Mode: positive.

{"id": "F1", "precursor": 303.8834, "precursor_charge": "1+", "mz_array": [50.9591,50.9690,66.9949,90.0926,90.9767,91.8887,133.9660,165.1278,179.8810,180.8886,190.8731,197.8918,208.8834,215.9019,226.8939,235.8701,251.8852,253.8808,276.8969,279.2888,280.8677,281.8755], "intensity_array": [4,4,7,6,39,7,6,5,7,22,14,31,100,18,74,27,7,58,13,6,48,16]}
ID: Likely inorganic or metal-containing ion. tR 0.1 min.

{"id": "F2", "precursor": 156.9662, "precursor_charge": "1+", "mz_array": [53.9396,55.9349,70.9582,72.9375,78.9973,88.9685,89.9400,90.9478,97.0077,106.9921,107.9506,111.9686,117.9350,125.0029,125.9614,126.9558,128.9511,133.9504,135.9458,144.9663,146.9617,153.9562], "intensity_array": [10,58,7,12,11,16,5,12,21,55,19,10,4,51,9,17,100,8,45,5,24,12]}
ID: Likely inorganic or metal-containing ion. tR 0.1 min.

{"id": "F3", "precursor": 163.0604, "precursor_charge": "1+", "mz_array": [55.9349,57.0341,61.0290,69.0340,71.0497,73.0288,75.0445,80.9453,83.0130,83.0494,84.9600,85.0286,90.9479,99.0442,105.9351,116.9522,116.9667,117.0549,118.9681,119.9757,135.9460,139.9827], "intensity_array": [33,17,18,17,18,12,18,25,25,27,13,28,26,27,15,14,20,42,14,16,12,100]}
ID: The ion is C6H11O5+. Some main peaks are unassigned, so the spectrum may be mixed. tR 0.1 min.

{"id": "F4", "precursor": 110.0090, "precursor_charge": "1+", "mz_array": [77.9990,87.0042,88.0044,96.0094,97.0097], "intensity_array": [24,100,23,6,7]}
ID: Reads as magnesium adduct ion (MgC3H4NO2+). tR 0.1 min.

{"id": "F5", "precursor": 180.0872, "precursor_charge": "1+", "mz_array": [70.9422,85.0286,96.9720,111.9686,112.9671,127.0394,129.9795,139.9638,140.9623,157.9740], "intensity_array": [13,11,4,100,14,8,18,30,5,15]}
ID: Ion formula probably C6H14NO5+. A better scan would help confirm this. Some main peaks are unassigned, so the spectrum may be mixed. tR 0.1 min.

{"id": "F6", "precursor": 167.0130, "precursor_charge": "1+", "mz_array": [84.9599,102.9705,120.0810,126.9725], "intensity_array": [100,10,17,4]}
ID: Reads as calcium adduct ion (CaC5H7N2O2+). tR 0.1 min.

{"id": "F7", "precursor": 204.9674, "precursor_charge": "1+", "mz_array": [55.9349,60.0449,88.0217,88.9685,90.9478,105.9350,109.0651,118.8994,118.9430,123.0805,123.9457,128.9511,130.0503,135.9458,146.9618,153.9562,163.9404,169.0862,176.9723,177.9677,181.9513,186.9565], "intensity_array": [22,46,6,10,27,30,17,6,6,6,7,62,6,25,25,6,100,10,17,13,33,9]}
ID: Likely inorganic or metal-containing ion. tR 0.1 min.

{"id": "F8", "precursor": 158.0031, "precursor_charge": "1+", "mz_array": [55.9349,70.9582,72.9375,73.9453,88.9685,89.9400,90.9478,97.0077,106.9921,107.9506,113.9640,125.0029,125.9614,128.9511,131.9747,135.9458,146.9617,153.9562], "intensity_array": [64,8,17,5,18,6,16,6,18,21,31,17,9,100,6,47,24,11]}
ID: Likely inorganic or metal-containing ion. tR 0.1 min.

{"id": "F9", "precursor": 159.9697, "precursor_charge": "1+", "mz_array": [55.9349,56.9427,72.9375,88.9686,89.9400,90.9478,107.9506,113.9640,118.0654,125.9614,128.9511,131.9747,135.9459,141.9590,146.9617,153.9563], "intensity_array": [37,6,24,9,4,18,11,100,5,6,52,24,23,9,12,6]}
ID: Likely inorganic or metal-containing ion. tR 0.2 min.

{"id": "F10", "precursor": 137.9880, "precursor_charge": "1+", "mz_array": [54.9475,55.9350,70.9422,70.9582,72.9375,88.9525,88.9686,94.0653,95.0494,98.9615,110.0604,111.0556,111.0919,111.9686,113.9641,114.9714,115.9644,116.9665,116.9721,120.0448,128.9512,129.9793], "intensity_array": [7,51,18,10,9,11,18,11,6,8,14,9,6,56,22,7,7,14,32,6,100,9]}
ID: Likely inorganic or metal-containing ion. tR 0.2 min.

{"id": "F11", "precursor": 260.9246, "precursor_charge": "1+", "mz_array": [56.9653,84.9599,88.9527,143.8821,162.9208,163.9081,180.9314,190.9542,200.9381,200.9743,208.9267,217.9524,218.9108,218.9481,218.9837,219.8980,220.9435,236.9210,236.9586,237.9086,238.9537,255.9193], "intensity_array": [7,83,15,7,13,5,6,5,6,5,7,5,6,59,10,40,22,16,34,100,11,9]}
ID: Likely inorganic or metal-containing ion. tR 0.2 min.

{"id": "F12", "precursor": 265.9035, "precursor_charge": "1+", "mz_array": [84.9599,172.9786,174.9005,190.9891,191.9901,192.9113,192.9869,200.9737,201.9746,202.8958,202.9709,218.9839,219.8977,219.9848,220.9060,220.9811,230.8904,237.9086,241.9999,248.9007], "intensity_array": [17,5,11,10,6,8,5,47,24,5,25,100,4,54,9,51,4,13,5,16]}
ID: Likely inorganic or metal-containing ion. tR 0.2 min.

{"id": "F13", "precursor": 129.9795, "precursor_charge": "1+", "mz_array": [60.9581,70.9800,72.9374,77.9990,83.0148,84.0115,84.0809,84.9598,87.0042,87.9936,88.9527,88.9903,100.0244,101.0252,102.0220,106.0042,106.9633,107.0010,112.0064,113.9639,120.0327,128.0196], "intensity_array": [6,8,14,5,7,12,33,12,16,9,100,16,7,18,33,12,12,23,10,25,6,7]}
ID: Reads as nickel adduct ion (NiC3H6NO+). tR 0.2 min.

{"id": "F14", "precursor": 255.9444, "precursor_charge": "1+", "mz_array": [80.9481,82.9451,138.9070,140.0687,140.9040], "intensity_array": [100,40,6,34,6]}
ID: Likely inorganic or metal-containing ion. tR 0.2 min.

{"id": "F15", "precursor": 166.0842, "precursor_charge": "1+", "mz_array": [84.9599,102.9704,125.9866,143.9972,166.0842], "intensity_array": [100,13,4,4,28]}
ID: The ion is C7H13NNaO2+. This ion alone may not settle the call. Some main peaks are unassigned, so the spectrum may be mixed. tR 0.3 min.

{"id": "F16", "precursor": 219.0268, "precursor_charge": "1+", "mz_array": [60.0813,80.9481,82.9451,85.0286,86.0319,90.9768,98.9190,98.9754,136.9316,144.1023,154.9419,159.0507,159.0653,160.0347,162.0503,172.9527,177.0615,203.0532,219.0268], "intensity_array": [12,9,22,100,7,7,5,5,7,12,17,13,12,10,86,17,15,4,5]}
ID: Ion formula probably C6H12KO6+. A better scan would help confirm this. Some main peaks are unassigned, so the spectrum may be mixed. tR 0.3 min.

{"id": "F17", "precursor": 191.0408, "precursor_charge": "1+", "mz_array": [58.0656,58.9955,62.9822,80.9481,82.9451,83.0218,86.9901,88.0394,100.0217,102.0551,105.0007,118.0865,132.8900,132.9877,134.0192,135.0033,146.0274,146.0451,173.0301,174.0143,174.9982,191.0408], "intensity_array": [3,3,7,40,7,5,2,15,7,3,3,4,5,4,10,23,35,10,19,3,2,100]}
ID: Neutral losses: H2O to 173.0301. Low-mass fragments fit 146.0451 C5H8NO4+, 88.0394 C3H6NO2+. No formula scored well. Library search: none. tR 0.3 min.

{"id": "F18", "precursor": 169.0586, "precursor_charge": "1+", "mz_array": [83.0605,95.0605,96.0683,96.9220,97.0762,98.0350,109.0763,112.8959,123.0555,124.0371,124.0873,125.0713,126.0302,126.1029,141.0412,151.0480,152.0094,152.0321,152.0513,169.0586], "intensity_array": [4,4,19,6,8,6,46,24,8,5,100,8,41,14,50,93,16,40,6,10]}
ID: The ion is C5H10N2NaO3+. tR 0.3 min.

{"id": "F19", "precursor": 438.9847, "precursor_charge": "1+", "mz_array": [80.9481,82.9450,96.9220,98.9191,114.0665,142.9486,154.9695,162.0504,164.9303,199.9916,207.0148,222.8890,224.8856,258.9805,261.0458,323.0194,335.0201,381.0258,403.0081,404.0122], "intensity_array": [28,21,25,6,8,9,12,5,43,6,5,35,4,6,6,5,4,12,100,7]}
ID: Neutral losses: HCl to 403.0081. Low-mass fragments fit 114.0665 C4H8N3O+. No formula scored well. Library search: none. tR 0.3 min.

{"id": "F20", "precursor": 147.0768, "precursor_charge": "1+", "mz_array": [58.0656,74.0062,74.0240,84.0446,84.0810,101.0711,102.0551,102.0915,130.0503,130.0867,131.0536,147.0768], "intensity_array": [5,4,19,100,31,5,13,6,81,13,5,5], "assignment": ["C3H8N+ (loss of C2H3NO3)","","C2H4NO2+ (loss of C3H7NO)","C4H6NO+ (loss of CH5NO2)","","C4H9N2O+ (loss of CH2O2)","C4H8NO2+ (loss of CH3NO)","","C5H8NO3+ (loss of NH3)","","","C5H11N2O3+ (precursor)"]}
ID: Likely Glutamine, NC(=O)CCC(N)C(=O)O (C5H10N2O3, [M+H]+). Class: Carboxylic acids and derivatives. tR 0.3 min.
Candidates for C5H10N2O3 [M+H]+, with the chance of each: Glutamine, NC(=O)CCC(N)C(=O)O: 0.88; other: 0.12

{"id": "F21", "precursor": 235.0926, "precursor_charge": "1+", "mz_array": [56.0500,102.0551,103.0132,103.0585,132.0659,132.9876,160.0606,189.0875,217.0821,235.0927], "intensity_array": [22,100,5,5,27,21,37,20,13,30], "assignment": ["C3H6N+","C4H8NO2+","C2H3N2O3+","","C5H10NO3+","C2HN2O5+","C6H10NO4+ (loss of C2H5NO2)","C7H13N2O4+ (loss of CH2O2)","C8H13N2O5+ (loss of H2O)","C8H15N2O6+ (precursor)"]}
ID: Likely Ethylenediaminetriacetic acid, O=C(O)CNCCN(CC(=O)O)CC(=O)O (C8H14N2O6, [M+H]+). Class: Carboxylic acids and derivatives. tR 0.3 min.
Candidates for C8H14N2O6 [M+H]+, with the chance of each: Ethylenediaminetriacetic acid, O=C(O)CNCCN(CC(=O)O)CC(=O)O: 0.70; other: 0.30

{"id": "F22", "precursor": 229.1544, "precursor_charge": "1+", "mz_array": [58.0656,60.0813,70.0655,84.0810,86.0966,100.0758,114.0553,114.0665,116.0710,124.0761,126.0918,127.0868,142.0866,143.0899,170.0814,229.1548], "intensity_array": [1,3,9,1,1,1,1,1,1,2,1,1,14,1,1,100], "assignment": ["C3H8N+","C3H10N+ protonated trimethylamine","C4H8N+ pyrrolinium (proline/pyrrolidine immonium)","C5H10N+","C5H12N+","C5H10NO+","C5H8NO2+","","C5H10NO2+","C7H10NO+","C7H12NO+","C6H11N2O+","C7H12NO2+ (loss of C4H9NO)","","C8H12NO3+ (loss of C3H9N)","C11H21N2O3+ (precursor)"]}
ID: Likely Tmap, CC(C(=O)N1CCCC1C(=O)[O-])[N+](C)(C)C (C11H21N2O3, [M]+). Class: Carboxylic acids and derivatives. tR 0.3 min.
Candidates for C11H20N2O3 [M]+, with the chance of each: Tmap, CC(C(=O)N1CCCC1C(=O)[O-])[N+](C)(C)C: 0.70; other: 0.30

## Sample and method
Organism: Homo sapiens
Instrument: Q Exactive
Study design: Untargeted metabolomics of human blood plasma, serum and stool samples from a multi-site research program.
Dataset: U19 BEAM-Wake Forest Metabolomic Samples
